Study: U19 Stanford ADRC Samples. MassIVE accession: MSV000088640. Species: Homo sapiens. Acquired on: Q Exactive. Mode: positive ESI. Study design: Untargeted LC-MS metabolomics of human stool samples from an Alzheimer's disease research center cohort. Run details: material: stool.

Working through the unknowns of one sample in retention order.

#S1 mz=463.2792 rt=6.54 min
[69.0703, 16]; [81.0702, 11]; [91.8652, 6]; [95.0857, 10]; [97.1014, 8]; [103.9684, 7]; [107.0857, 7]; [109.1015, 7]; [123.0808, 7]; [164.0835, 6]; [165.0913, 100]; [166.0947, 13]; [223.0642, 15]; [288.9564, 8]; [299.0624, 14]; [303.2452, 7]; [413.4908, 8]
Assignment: By mass alone: 123.0808 C8H11O+, 109.1015 C8H13+, 107.0857 C8H11+, 97.1014 C7H13+, 95.0857 C7H11+, 81.0702 C6H9+, 69.0703 C5H9+.

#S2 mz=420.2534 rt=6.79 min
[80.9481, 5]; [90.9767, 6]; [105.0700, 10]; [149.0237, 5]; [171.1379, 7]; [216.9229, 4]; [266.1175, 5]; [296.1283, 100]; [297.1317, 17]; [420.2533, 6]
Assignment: C27H34NO3+; most likely C27H33NO3 as [M+H]+. No structure assigned.
Candidates for C27H33NO3 [M+H]+, with the chance of each: Isohericerin, COc1cc2c(c(O)c1CC=C(C)CCC=C(C)C)CN(CCc1ccccc1)C2=O (0.44); Hericerin, COc1cc2c(c(O)c1CC=C(C)CCC=C(C)C)C(=O)N(CCc1ccccc1)C2 (0.19); something else (0.37)
Peak formulas, by exact mass: m/z 105.0700 C8H9+; m/z 149.0237 C8H5O3+; m/z 171.1379 C10H19O2+; m/z 266.1175 C17H16NO2+; m/z 296.1283 C18H18NO3+; m/z 420.2533 C27H34NO3+ (precursor)

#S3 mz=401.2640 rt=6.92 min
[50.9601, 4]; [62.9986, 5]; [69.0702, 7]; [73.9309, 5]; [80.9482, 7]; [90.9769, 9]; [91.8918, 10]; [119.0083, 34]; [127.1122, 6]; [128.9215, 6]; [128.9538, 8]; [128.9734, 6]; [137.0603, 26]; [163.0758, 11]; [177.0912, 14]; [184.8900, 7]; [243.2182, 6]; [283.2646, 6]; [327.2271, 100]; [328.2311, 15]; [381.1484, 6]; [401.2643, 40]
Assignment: By mass alone: 137.0603 C8H9O2+, 127.1122 C8H15O+, 69.0702 C5H9+. Tentative formulas, best first: C20H37N2O6+ (52% of fragment height).

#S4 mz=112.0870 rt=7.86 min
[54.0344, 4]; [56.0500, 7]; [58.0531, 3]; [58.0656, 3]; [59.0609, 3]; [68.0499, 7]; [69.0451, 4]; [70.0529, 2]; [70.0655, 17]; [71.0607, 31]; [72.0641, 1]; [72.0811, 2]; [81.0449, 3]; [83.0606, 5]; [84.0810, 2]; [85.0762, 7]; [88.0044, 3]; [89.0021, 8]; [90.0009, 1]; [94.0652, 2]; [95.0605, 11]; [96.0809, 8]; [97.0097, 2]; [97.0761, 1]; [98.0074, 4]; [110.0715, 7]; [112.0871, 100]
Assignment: Ion formula C5H10N3+; adduct and structure open. A better scan would help confirm this.
Peak formulas, by exact mass: m/z 54.0344 C3H4N+ (C2H6N2 lost); m/z 56.0500 C3H6N+ (C2H4N2 lost); m/z 58.0656 C3H8N+ (C2H2N2 lost); m/z 59.0609 C2H7N2+ (C3H3N lost); m/z 68.0499 C4H6N+ (CH4N2 lost); m/z 69.0451 C3H5N2+ (C2H5N lost); m/z 70.0655 C4H8N+ (CH2N2 lost); m/z 71.0607 C3H7N2+ (C2H3N lost); m/z 72.0811 C4H10N+ (CN2 lost); m/z 81.0449 C4H5N2+ (CH5N lost); m/z 83.0606 C4H7N2+ (CH3N lost); m/z 85.0762 C4H9N2+ (HCN lost); m/z 95.0605 C5H7N2+ (NH3 lost); m/z 112.0871 C5H10N3+ (precursor)

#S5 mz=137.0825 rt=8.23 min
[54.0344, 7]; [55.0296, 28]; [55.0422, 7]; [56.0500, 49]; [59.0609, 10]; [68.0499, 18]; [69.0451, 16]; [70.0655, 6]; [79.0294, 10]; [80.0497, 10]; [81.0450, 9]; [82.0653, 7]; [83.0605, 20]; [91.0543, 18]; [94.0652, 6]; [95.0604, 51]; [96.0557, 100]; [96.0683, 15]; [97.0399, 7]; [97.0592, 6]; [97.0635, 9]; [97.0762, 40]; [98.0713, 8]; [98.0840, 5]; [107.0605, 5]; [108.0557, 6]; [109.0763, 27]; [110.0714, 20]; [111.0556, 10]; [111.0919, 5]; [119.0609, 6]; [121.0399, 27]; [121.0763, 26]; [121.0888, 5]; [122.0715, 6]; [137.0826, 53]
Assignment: Neutral losses: HCN to 110.0714. Tentative formulas, best first: C6H9N4+ (81% of fragment height). The first would be C6H8N4 as [M+H]+. Assuming C6H9N4+: peaks explained: 110.0714 C5H8N3+, 108.0557 C5H6N3+, 98.0713 C4H8N3+, 97.0762 C5H9N2+, 96.0557 C4H6N3+, 95.0604 C5H7N2+, 83.0605 C4H7N2+, 82.0653 C5H8N+, 81.0450 C4H5N2+, 80.0497 C5H6N+, 79.0294 C4H3N2+, 70.0655 C4H8N+, 69.0451 C3H5N2+, 68.0499 C4H6N+, 59.0609 C2H7N2+, 56.0500 C3H6N+, 55.0296 C2H3N2+, 54.0344 C3H4N+.
